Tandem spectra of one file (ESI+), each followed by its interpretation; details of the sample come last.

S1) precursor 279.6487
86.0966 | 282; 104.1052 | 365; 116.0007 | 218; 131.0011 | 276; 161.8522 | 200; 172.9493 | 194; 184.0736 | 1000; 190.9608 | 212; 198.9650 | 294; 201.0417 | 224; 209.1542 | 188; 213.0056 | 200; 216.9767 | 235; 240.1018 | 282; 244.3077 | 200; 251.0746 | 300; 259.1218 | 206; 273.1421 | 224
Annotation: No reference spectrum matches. Formula: undetermined. Retention time: 250 s.

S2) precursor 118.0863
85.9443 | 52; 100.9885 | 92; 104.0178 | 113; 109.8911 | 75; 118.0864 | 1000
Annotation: Ion formula C5H12NO2+; adduct and structure open. Retention time: 259 s.

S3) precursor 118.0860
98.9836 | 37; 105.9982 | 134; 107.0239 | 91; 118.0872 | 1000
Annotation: Ion formula probably C5H12NO2+. Retention time: 261 s.

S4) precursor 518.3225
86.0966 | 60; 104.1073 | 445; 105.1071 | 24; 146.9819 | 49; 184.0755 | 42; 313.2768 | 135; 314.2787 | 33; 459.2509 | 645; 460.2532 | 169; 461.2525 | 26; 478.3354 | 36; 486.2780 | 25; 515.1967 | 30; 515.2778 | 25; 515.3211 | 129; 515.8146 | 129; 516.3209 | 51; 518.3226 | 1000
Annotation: Ion formula C24H50NNaO7P+; adduct and structure open. This scan alone may not settle the call. Retention time: 268 s.

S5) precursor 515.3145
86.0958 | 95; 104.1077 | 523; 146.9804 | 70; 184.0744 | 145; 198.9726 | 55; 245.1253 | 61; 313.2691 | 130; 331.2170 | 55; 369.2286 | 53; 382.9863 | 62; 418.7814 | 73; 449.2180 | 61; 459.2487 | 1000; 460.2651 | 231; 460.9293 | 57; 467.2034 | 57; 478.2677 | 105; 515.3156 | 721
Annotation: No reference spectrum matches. Formula: undetermined. Neutral losses: C4H8 to 459.2487. Retention time: 269 s.

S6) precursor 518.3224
86.0963 | 78 [C5H12N+]; 104.1076 | 190 [C5H14NO+]; 146.9783 | 48; 184.0756 | 86 [C12H10NO+]; 313.2747 | 105; 427.1701 | 31; 449.2331 | 32; 457.4937 | 52; 459.2476 | 554 [C21H41NaO7P+ (C3H9N lost)]; 460.2200 | 49; 460.2498 | 107; 475.0221 | 29; 478.3297 | 53 [C24H49NO6P+ (HNaO lost)]; 507.4913 | 34; 515.3157 | 305; 515.8135 | 79; 516.3159 | 87; 518.3218 | 1000 [C24H50NNaO7P+ (precursor)]
Annotation: Likely the lipid LPC 16:0 (C24H50NO7P, [M+Na]+). (p = 0.85). Retention time: 270 s.

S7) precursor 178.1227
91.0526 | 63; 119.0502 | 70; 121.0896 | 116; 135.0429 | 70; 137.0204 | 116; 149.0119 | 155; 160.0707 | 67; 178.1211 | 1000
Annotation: Ion formula probably C11H16NO+. This scan alone may not settle the call. Retention time: 271 s.

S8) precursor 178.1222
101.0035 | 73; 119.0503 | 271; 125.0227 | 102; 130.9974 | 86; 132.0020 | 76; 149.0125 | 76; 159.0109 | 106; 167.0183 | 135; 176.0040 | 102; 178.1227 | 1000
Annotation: Ion formula probably C11H16NO+. Retention time: 272 s.

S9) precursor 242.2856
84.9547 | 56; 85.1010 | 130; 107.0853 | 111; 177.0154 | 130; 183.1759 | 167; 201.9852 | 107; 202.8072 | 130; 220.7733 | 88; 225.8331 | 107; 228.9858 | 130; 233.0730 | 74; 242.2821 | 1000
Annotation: Ion formula probably C16H36N+. This scan alone may not settle the call. Retention time: 273 s.

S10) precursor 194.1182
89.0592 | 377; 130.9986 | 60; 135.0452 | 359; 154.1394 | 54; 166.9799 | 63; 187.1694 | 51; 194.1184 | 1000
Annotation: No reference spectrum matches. Formula: undetermined. Neutral losses: C3H9N to 135.0452. Retention time: 289 s.

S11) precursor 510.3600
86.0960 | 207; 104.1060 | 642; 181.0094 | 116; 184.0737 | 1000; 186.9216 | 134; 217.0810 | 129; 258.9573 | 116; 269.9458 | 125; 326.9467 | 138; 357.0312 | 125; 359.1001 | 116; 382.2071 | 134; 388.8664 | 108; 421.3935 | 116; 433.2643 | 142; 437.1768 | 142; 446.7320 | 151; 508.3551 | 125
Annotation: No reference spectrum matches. Formula: undetermined. Retention time: 297 s.

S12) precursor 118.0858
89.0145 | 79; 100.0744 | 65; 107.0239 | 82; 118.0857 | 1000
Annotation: Ion formula C5H12NO2+; adduct and structure open. Retention time: 306 s.

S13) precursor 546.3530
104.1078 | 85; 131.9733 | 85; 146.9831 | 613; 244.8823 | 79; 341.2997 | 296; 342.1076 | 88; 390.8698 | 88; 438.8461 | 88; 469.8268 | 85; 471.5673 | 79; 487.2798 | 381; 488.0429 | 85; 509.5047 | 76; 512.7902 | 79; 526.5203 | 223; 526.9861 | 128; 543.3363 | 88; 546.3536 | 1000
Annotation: Ion formula C26H54NNaO7P+; adduct and structure open. This ion alone may not settle the call. Retention time: 315 s.

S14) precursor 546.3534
86.0962 | 40 [C5H12N+]; 104.1075 | 175 [C5H14NO+]; 146.9839 | 65 [C4H4O4P+]; 184.0750 | 40 [C12H10NO+]; 198.9756 | 35; 341.2997 | 49; 422.8019 | 49; 487.2789 | 593 [C23H45NaO7P+ (C3H9N lost)]; 488.2793 | 138; 489.2669 | 34; 513.8203 | 33; 526.9941 | 72; 528.9884 | 34; 529.3868 | 40; 543.3241 | 62; 543.3545 | 63; 543.8487 | 53; 546.3517 | 1000 [C26H54NNaO7P+ (precursor)]
Annotation: A weak lead: LPC 18:0, C26H54NO7P, [M+Na]+. (p = 0.68). Retention time: 324 s.

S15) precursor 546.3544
86.0950 | 32 [C5H12N+]; 104.1069 | 294 [C5H14NO+]; 146.9818 | 106 [C2H5NaO4P+]; 165.0949 | 43; 267.2684 | 33 [C18H35O+]; 341.3094 | 168; 342.3134 | 54; 389.1452 | 27; 396.9149 | 27; 487.2791 | 692 [C23H45NaO7P+ (C3H9N lost)]; 488.2803 | 169; 506.3558 | 49; 526.4980 | 37; 526.9930 | 38; 543.3429 | 111; 543.8481 | 197; 544.3487 | 66; 546.3529 | 1000
Annotation: Likely the lipid LPC 18:0 (C26H54NO7P, [M+Na]+). (p = 0.82). Retention time: 327 s.

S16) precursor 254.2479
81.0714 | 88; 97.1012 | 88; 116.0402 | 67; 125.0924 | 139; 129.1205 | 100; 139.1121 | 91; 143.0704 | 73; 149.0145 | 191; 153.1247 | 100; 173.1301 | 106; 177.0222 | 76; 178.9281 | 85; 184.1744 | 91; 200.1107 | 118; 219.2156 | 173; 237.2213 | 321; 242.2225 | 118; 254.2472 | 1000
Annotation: Likely formula C16H31NO ([M+H]+, ion C16H32NO+). Retention time: 331 s.

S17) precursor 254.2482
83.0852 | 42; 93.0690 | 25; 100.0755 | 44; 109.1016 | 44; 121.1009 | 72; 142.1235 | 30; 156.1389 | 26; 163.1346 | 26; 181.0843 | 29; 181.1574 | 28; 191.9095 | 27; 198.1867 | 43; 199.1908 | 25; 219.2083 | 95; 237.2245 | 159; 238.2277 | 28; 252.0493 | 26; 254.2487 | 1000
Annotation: Ion formula probably C16H32NO+. Retention time: 331 s.

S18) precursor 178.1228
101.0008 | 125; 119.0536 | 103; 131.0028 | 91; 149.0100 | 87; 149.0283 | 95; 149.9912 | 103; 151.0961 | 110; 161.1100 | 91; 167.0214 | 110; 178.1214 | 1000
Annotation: Ion formula probably C11H16NO+. This scan alone may not settle the call. Retention time: 337 s.

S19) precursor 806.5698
146.9830 | 31; 184.0730 | 1000 [C5H15NO4P+]; 185.0775 | 112; 186.0765 | 22; 192.8568 | 40; 225.1143 | 28; 283.0102 | 31; 399.0156 | 22; 429.7601 | 27; 445.1669 | 23; 496.3430 | 27; 539.7830 | 32; 577.8943 | 29; 621.3209 | 24; 621.4993 | 27; 634.9330 | 28; 698.9904 | 33; 806.5676 | 268 [C46H81NO8P+ (precursor)]
Annotation: Likely formula C46H80NO8P ([M+H]+, ion C46H81NO8P+). Class: Glycerophospholipids. (p = 0.93). Retention time: 346 s.

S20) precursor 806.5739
86.0939 | 21; 125.0011 | 24; 184.0732 | 1000 [C5H15NO4P+]; 185.0767 | 56; 267.1539 | 23; 408.7078 | 31; 488.3083 | 28; 606.7170 | 27; 623.5014 | 27; 650.5043 | 22; 680.8025 | 27; 694.7359 | 25; 718.0440 | 21; 752.4722 | 28; 806.5669 | 458 [C46H81NO8P+ (precursor)]
Annotation: Likely formula C46H80NO8P ([M+H]+, ion C46H81NO8P+). Class: Glycerophospholipids. This scan alone may not settle the call. (p = 0.91). Retention time: 347 s.

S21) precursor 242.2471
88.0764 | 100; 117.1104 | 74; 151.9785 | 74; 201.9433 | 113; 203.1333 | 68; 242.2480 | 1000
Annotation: Ion formula probably C15H32NO+. Retention time: 351 s.

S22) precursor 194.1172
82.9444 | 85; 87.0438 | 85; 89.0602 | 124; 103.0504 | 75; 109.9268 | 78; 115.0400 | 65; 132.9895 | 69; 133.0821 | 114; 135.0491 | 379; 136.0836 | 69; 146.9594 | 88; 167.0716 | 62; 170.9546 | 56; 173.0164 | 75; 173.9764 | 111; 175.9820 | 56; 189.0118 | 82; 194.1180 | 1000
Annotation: Ion formula probably C11H16NO2+. This scan alone may not settle the call. Retention time: 353 s.

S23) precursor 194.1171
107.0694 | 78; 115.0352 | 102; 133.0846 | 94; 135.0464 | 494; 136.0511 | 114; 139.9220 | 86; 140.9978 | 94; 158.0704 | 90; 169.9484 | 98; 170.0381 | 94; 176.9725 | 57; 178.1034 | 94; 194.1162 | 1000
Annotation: Ion formula probably C11H16NO2+. Retention time: 354 s.

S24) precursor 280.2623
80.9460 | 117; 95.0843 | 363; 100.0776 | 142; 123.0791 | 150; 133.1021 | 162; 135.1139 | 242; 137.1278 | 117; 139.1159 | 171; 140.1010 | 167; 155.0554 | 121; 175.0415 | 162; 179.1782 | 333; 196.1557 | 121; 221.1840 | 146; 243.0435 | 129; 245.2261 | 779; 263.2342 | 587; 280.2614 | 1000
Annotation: Ion formula C18H34NO+; adduct and structure open. Retention time: 357 s.

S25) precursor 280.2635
97.1028 | 100; 109.1012 | 93 [C8H13+]; 123.1146 | 46; 128.1044 | 60; 133.1035 | 68; 137.1334 | 65; 139.1100 | 45; 141.1295 | 56; 147.1171 | 55 [C11H15+]; 149.1336 | 95; 153.1259 | 48 [C10H17O+]; 161.1351 | 56; 168.1369 | 59 [C10H18NO+]; 184.1698 | 58 [C11H22NO+ (C7H12 lost)]; 245.2254 | 179 [C18H29+ (H2O + NH3 lost)]; 263.2369 | 501 [C18H31O+ (NH3 lost)]; 264.2398 | 133; 280.2631 | 1000 [C18H34NO+ (precursor)]
Annotation: A weak lead: FA 18:2 amide, C18H33NO, [M+H]+. (p = 0.56). Retention time: 358 s.

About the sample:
Source: Mus musculus
Mass spectrometer: Bruker impact HD (Q-TOF)
Study design: Untargeted metabolomics of maternal and fetal samples from mice at embryonic day 15.5 in a maternal immune stimulation (MIA) pregnancy model.
Time: embryonic day 15.5
Project: Maternal and fetal metabolites during MIA (mosue) E15.5
Tags: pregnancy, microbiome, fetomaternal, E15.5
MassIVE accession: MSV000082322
